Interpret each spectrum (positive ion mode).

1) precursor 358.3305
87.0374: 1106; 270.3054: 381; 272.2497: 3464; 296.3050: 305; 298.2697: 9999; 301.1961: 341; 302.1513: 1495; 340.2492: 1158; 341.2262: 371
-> Tentative composition C21H44NO3+. This scan alone may not settle the call. Some main peaks are unassigned, so the spectrum may be mixed. It comes off at 24.7 min.

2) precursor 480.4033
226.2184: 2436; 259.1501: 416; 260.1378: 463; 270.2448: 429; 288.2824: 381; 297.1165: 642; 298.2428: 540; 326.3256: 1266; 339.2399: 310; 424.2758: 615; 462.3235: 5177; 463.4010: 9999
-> Tentative composition C29H54NO4+. This scan alone may not settle the call. (p = 0.75). It comes off at 24.7 min.
Peak assignments: 463.4010: C29H53NO3+•

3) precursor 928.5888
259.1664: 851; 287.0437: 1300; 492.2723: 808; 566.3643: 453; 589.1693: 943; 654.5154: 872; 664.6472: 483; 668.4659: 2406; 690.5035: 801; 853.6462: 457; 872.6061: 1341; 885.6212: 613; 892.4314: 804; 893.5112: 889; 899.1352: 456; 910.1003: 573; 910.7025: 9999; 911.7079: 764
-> Tentative composition C49H87NO13P+. It comes off at 24.8 min.

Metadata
Source: Homo sapiens
Instrument: LTQ Orbitrap Velos
Preparation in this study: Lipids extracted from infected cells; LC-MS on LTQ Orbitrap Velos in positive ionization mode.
Treatment: icSARS-CoV delta ORF6 mutant infection
Dose: MOI 5
Material: cells
Method: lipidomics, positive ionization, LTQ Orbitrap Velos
Time: 48 h post-infection
Strain: 2B4
Project: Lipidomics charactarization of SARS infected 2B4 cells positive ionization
Keywords: proteomics
Repository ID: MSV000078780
